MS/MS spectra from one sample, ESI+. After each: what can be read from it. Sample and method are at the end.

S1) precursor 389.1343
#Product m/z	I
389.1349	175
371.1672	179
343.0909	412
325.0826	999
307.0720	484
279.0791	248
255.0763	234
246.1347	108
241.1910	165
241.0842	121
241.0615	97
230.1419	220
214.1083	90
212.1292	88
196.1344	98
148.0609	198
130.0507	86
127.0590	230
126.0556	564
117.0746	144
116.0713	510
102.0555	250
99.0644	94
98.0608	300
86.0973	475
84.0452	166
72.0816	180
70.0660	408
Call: By mass alone: 130.0507 C5H8NO3+, 126.0556 C6H8NO2+, 116.0713 C5H10NO2+, 102.0555 C4H8NO2+, 98.0608 C5H8NO+, 86.0973 C5H12N+, 84.0452 C4H6NO+, 72.0816 C4H10N+, 70.0660 C4H8N+. Formula: undetermined. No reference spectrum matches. Retention time: 9.0 min.

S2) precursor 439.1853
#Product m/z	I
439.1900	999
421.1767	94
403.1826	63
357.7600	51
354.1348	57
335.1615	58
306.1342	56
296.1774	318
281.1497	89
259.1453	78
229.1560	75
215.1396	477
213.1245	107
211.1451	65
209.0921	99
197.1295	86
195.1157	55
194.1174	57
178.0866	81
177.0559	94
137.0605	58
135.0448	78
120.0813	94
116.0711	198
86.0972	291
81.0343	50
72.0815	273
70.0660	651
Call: Neutral losses: H2O to 421.1767. Tentative formulas, best first: C24H27N2O6+, score 0.76. The first would be C24H26N2O6 as [M+H]+. If C24H27N2O6+: fragment formulas: 421.1767 C24H25N2O5+, 354.1348 C20H20NO5+, 335.1615 C17H23N2O5+, 306.1342 C16H20NO5+, 259.1453 C15H19N2O2+, 215.1396 C10H19N2O3+, 213.1245 C10H17N2O3+, 211.1451 C11H19N2O2+, 209.0921 C10H13N2O3+, 197.1295 C10H17N2O2+, 178.0866 C10H12NO2+, 177.0559 C10H9O3+, 137.0605 C8H9O2+, 135.0448 C8H7O2+, 120.0813 C8H10N+, 116.0711 C5H10NO2+, 86.0972 C5H12N+, 81.0343 C5H5O+, 72.0815 C4H10N+, 70.0660 C4H8N+. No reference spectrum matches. Retention time: 8.9 min.

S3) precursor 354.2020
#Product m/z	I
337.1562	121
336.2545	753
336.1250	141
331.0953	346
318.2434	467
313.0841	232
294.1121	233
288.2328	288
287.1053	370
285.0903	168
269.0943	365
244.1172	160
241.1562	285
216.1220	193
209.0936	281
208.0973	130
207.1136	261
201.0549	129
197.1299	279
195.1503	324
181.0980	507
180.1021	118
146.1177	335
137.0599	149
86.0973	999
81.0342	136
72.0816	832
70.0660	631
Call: Ion formula probably C17H28N3O5+. Confidence 0.56. Retention time: 9.0 min.
Fragment ions: 70.0660 = C4H8N+ | 72.0816 = C4H10N+ | 81.0342 = C5H5O+ | 86.0973 = C5H12N+ | 137.0599 = C8H9O2+ | 146.1177 = C7H16NO2+ | 180.1021 = C10H14NO2+ | 181.0980 = C9H13N2O2+ | 195.1503 = C11H19N2O+ | 197.1299 = C10H17N2O2+ | 207.1136 = C11H15N2O2+ | 208.0973 = C11H14NO3+ | 209.0936 = C10H13N2O3+ | 241.1562 = C12H21N2O3+

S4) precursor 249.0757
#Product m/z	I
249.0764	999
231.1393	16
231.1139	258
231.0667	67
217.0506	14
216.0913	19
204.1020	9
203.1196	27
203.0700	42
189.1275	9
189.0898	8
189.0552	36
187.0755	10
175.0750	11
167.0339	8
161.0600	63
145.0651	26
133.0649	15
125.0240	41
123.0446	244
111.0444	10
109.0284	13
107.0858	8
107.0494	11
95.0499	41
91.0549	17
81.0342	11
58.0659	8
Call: Composition C13H13O5+; not identified further. Confidence 0.94. Retention time: 9.0 min.
Fragment ions: 81.0342 = C5H5O+ | 91.0549 = C7H7+ | 95.0499 = C6H7O+ | 107.0494 = C7H7O+ | 109.0284 = C6H5O2+ | 111.0444 = C6H7O2+ | 123.0446 = C7H7O2+ | 125.0240 = C6H5O3+ | 133.0649 = C9H9O+ | 145.0651 = C10H9O+ | 161.0600 = C10H9O2+ (loss of C3H4O3) | 189.0552 = C11H9O3+ (loss of C2H4O2) | 217.0506 = C12H9O4+ (loss of CH4O) | 231.0667 = C13H11O4+ (loss of H2O) | 249.0764 = C13H13O5+ (precursor)
Chance of each structure for C13H12O5 [M+H]+: 0.08 xanthocerin, CC1=CC(=O)OC2Cc3c(O)cc(O)cc3OC12 | 0.03 Cc1cc2c(c(=O)o1)C1(C)C=CC(=O)C1C(O)O2 | 0.89 other

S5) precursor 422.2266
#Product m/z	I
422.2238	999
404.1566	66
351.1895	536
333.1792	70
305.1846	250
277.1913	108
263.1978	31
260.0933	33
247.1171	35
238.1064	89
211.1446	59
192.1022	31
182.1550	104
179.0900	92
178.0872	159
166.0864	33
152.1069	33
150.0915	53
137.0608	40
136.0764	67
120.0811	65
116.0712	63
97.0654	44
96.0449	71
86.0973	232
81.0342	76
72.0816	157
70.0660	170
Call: By mass alone: 137.0608 C8H9O2+, 136.0764 C8H10NO+, 120.0811 C8H10N+, 116.0712 C5H10NO2+, 97.0654 C6H9O+, 96.0449 C5H6NO+, 86.0973 C5H12N+, 81.0342 C5H5O+, 72.0816 C4H10N+, 70.0660 C4H8N+. Formula: undetermined. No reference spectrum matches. Retention time: 9.0 min.

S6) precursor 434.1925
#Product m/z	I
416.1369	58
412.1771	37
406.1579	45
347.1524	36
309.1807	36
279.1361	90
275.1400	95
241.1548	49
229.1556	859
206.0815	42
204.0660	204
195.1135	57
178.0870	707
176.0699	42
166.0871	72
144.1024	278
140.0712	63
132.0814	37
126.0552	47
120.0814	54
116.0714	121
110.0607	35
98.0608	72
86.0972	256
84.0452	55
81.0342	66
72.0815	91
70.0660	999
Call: Ion formula probably C21H28N3O7+. This ion alone may not settle the call. Confidence 0.65. Retention time: 9.0 min.
Fragment ions: 70.0660 = C4H8N+ | 72.0815 = C4H10N+ | 81.0342 = C5H5O+ | 84.0452 = C4H6NO+ | 86.0972 = C5H12N+ | 98.0608 = C5H8NO+ | 116.0714 = C5H10NO2+ | 120.0814 = C8H10N+ | 126.0552 = C6H8NO2+ | 140.0712 = C7H10NO2+ | 144.1024 = C7H14NO2+ | 166.0871 = C9H12NO2+ | 178.0870 = C10H12NO2+ | 195.1135 = C10H15N2O2+ | 204.0660 = C11H10NO3+ | 206.0815 = C11H12NO3+ | 229.1556 = C11H21N2O3+ | 241.1548 = C12H21N2O3+ | 275.1400 = C15H19N2O3+ | 279.1361 = C14H19N2O4+

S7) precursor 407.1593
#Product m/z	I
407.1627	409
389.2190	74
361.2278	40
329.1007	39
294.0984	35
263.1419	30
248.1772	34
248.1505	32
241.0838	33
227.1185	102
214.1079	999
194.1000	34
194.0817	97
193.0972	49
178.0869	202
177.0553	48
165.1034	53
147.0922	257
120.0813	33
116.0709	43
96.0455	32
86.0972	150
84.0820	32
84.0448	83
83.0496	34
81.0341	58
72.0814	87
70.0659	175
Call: By mass alone: 165.1034 C9H13N2O+, 147.0922 C9H11N2+, 86.0972 C5H12N+, 84.0448 C4H6NO+, 81.0341 C5H5O+, 72.0814 C4H10N+, 70.0659 C4H8N+. Tentative formulas, best first: C23H23N2O5+, score 0.38; C15H27N4O7S+, score 0.27. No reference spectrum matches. Retention time: 9.0 min.

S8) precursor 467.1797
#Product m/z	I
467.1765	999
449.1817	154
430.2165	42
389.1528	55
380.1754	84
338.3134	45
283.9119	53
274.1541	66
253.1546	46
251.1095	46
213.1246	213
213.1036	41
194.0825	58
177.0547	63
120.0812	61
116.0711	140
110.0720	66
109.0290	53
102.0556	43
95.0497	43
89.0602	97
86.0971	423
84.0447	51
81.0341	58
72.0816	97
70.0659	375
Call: By mass alone: 120.0812 C8H10N+, 116.0711 C5H10NO2+, 110.0720 C5H8N3+, 109.0290 C6H5O2+, 102.0556 C4H8NO2+, 95.0497 C6H7O+, 89.0602 C4H9O2+, 86.0971 C5H12N+, 84.0447 C4H6NO+, 81.0341 C5H5O+, 72.0816 C4H10N+, 70.0659 C4H8N+. Formula: undetermined. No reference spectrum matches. Retention time: 9.0 min.

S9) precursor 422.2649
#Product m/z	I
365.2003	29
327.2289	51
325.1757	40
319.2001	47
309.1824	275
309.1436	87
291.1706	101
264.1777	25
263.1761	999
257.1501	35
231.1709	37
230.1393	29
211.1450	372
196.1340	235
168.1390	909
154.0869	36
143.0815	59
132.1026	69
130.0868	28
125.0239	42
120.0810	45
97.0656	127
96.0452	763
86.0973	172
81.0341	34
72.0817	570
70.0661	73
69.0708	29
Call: Tentative formulas, best first: C22H36N3O5+, score 0.60. The first would be C22H35N3O5 as [M+H]+. If C22H36N3O5+: fragment formulas: 327.2289 C17H31N2O4+, 309.1824 C16H25N2O4+, 263.1761 C15H23N2O2+, 211.1450 C11H19N2O2+, 196.1340 C11H18NO2+, 168.1390 C10H18NO+, 143.0815 C6H11N2O2+, 132.1026 C6H14NO2+, 125.0239 C6H5O3+, 120.0810 C8H10N+, 97.0656 C6H9O+, 96.0452 C5H6NO+, 86.0973 C5H12N+, 72.0817 C4H10N+, 70.0661 C4H8N+. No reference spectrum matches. Retention time: 9.4 min.

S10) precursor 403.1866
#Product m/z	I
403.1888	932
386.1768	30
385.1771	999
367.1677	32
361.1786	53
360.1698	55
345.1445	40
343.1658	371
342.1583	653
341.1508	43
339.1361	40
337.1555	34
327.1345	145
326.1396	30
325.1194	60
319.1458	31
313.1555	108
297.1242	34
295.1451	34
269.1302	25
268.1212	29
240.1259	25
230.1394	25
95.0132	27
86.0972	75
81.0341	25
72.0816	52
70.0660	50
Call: Likely formula C21H26N2O6 ([M+H]+, ion C21H27N2O6+). Confidence 0.83. Retention time: 9.0 min.
Fragment ions: 70.0660 = C4H8N+ | 72.0816 = C4H10N+ | 86.0972 = C5H12N+ | 313.1555 = C18H21N2O3+ (loss of C3H6O3) | 325.1194 = C18H17N2O4+ (loss of C3H10O2) | 327.1345 = C18H19N2O4+ (loss of C3H8O2) | 339.1361 = C19H19N2O4+ (loss of C2H8O2) | 341.1508 = C19H21N2O4+ (loss of C2H6O2) | 342.1583 = C19H22N2O4+• | 343.1658 = C19H23N2O4+ (loss of C2H4O2) | 361.1786 = C19H25N2O5+ (loss of C2H2O) | 385.1771 = C21H25N2O5+ (loss of H2O) | 403.1888 = C21H27N2O6+ (precursor)

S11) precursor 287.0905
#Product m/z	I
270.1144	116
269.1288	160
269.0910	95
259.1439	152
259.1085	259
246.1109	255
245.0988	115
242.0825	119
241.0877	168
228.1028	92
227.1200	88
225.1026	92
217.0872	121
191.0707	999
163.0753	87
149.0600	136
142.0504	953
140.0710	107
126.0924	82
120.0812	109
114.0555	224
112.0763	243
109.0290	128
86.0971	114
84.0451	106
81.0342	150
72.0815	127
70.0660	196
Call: By mass alone: 142.0504 C6H8NO3+, 140.0710 C7H10NO2+, 126.0924 C7H12NO+, 120.0812 C8H10N+, 114.0555 C5H8NO2+, 112.0763 C6H10NO+, 109.0290 C6H5O2+, 86.0971 C5H12N+, 84.0451 C4H6NO+, 81.0342 C5H5O+, 72.0815 C4H10N+, 70.0660 C4H8N+. Tentative formulas, best first: C11H16ClN4O3+, score 0.25. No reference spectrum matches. Retention time: 9.0 min.

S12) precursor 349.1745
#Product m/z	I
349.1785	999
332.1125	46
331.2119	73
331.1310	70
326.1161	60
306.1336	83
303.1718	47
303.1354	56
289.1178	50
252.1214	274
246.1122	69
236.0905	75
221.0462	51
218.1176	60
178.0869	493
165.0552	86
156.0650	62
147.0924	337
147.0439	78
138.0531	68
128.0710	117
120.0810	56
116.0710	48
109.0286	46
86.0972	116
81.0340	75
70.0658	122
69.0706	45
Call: By mass alone: 147.0924 C9H11N2+, 128.0710 C6H10NO2+, 120.0810 C8H10N+, 116.0710 C5H10NO2+, 109.0286 C6H5O2+, 86.0972 C5H12N+, 81.0340 C5H5O+, 70.0658 C4H8N+, 69.0706 C5H9+. Formula: undetermined. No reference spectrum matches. Retention time: 9.0 min.

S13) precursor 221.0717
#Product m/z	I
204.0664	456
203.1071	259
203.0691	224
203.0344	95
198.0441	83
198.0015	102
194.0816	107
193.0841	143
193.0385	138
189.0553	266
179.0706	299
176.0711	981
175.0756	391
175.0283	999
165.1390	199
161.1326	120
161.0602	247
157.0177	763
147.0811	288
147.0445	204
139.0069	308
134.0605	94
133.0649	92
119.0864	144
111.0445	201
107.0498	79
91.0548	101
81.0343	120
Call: By mass alone: 119.0864 C9H11+, 107.0498 C7H7O+, 91.0548 C7H7+, 81.0343 C5H5O+. Formula: undetermined. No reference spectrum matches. Retention time: 9.4 min.

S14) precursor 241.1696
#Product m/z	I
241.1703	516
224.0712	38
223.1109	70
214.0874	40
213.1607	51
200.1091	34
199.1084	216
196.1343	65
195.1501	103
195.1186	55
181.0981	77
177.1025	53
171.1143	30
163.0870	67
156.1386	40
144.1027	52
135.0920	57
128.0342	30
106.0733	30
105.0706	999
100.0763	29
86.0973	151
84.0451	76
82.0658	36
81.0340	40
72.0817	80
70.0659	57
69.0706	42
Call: By mass alone: 135.0920 C8H11N2+, 105.0706 C8H9+, 86.0973 C5H12N+, 70.0659 C4H8N+. Tentative formulas, best first: C16H21N2+, score 0.37. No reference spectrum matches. Retention time: 9.0 min.

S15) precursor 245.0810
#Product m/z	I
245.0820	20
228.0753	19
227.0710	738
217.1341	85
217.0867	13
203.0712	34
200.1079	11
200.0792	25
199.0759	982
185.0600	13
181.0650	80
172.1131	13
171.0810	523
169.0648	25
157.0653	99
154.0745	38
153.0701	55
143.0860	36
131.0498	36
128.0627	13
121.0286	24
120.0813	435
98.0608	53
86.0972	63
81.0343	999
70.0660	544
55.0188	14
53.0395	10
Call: Neutral losses: H2O to 227.0710, CH2O2 to 199.0759, C2H2O3 to 171.0810. By mass alone: 98.0608 C5H8NO+, 86.0972 C5H12N+, 81.0343 C5H5O+, 70.0660 C4H8N+. Formula: undetermined. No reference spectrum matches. Retention time: 9.4 min.

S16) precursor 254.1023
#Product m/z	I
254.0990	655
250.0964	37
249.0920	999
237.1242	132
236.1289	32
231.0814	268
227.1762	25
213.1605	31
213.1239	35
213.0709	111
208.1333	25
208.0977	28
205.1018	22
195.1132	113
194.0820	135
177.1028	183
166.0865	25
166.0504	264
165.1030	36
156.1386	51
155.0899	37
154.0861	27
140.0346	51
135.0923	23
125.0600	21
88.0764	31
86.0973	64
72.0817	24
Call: Neutral losses: C2H4O2 to 194.0820. By mass alone: 140.0346 C6H6NO3+, 86.0973 C5H12N+. Formula: undetermined. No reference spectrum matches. Retention time: 9.4 min.

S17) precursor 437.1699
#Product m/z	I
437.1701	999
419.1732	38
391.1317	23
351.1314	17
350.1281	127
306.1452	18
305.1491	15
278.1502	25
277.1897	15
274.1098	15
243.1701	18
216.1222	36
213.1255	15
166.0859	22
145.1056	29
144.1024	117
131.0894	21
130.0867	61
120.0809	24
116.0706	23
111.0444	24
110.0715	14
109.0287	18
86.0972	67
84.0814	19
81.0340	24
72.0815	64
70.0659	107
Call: By mass alone: 144.1024 C7H14NO2+, 130.0867 C6H12NO2+, 120.0809 C8H10N+, 116.0706 C5H10NO2+, 111.0444 C6H7O2+, 110.0715 C5H8N3+, 109.0287 C6H5O2+, 86.0972 C5H12N+, 84.0814 C5H10N+, 81.0340 C5H5O+, 72.0815 C4H10N+, 70.0659 C4H8N+. Tentative formulas, best first: C16H29N4O8S+, score 0.19. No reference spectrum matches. Retention time: 9.0 min.

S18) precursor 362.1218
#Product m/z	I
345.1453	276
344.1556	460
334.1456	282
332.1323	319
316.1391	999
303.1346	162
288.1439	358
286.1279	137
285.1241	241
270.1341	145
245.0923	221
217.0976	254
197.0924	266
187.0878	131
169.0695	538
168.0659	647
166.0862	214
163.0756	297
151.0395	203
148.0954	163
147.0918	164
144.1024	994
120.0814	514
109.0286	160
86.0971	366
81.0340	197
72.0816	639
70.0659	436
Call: By mass alone: 168.0659 C8H10NO3+, 147.0918 C9H11N2+, 144.1024 C7H14NO2+, 120.0814 C8H10N+, 109.0286 C6H5O2+, 86.0971 C5H12N+, 81.0340 C5H5O+, 72.0816 C4H10N+, 70.0659 C4H8N+. Formula: undetermined. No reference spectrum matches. Retention time: 8.9 min.

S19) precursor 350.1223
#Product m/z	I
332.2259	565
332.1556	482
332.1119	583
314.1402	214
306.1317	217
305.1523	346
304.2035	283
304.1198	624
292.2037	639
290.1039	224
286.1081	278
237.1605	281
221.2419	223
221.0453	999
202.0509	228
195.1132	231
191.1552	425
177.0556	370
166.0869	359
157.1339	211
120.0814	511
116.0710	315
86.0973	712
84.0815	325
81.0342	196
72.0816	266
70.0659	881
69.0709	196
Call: Ion formula probably C17H20NO7+. This scan alone may not settle the call. Confidence 0.80. Retention time: 8.9 min.
Fragment ions: 69.0709 = C5H9+ | 70.0659 = C4H8N+ | 72.0816 = C4H10N+ | 81.0342 = C5H5O+ | 84.0815 = C5H10N+ | 86.0973 = C5H12N+ | 116.0710 = C5H10NO2+ | 120.0814 = C8H10N+ | 166.0869 = C9H12NO2+ | 177.0556 = C10H9O3+ | 202.0509 = C11H8NO3+ | 221.0453 = C11H9O5+ | 286.1081 = C16H16NO4+ (loss of CH2O2 + H2O) | 290.1039 = C15H16NO5+ (loss of C2H4O2) | 304.1198 = C16H18NO5+ (loss of CH2O2)

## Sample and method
Source given for the study: cereal vinegar sediment (food)
Mass spectrometer: Q Exactive HF-X
Method: positive mode, HSS T3, Q Exactive HF-X
Extract: 80% methanol
Material: cereal vinegar sediment
Dataset: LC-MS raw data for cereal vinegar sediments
Keywords: cereal vinegar sediment, LC-MS
MassIVE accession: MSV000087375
